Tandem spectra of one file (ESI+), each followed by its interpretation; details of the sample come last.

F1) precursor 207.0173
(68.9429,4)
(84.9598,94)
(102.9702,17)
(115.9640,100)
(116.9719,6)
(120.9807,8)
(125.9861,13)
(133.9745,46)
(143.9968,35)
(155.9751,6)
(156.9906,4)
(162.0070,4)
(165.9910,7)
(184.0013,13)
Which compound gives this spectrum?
Likely inorganic or metal-containing ion. Retention 425 s.

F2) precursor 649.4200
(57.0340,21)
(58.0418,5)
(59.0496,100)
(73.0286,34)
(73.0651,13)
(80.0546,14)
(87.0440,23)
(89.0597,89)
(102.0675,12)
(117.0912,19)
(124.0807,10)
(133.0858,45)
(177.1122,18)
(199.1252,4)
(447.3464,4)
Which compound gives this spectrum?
Small ions: 117.0912 C6H13O2+, 89.0597 C4H9O2+, 87.0440 C4H7O2+, 73.0651 C4H9O+, 73.0286 C3H5O2+, 59.0496 C3H7O+, 57.0340 C3H5O+. Often a marker: 89.0597 (polyethylene glycol unit); isomers are possible. Retention 424 s.

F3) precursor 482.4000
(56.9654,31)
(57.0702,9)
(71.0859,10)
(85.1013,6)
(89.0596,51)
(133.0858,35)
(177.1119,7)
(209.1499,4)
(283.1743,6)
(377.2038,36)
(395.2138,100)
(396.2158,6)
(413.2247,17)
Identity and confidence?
Small ions: 89.0596 C4H9O2+, 85.1013 C6H13+, 71.0859 C5H11+, 57.0702 C4H9+. Often a marker: 89.0596 (polyethylene glycol unit); isomers are possible. Retention 424 s.

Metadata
Source: Homo sapiens
MS platform: Q Exactive
Preparation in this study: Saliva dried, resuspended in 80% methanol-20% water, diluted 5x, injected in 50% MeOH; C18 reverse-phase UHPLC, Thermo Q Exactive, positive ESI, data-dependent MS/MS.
Time: 10:00 h
Extract: 80% methanol
Material: saliva
Title: SEED - Saliva Dataset
Tags: saliva, human, SEED
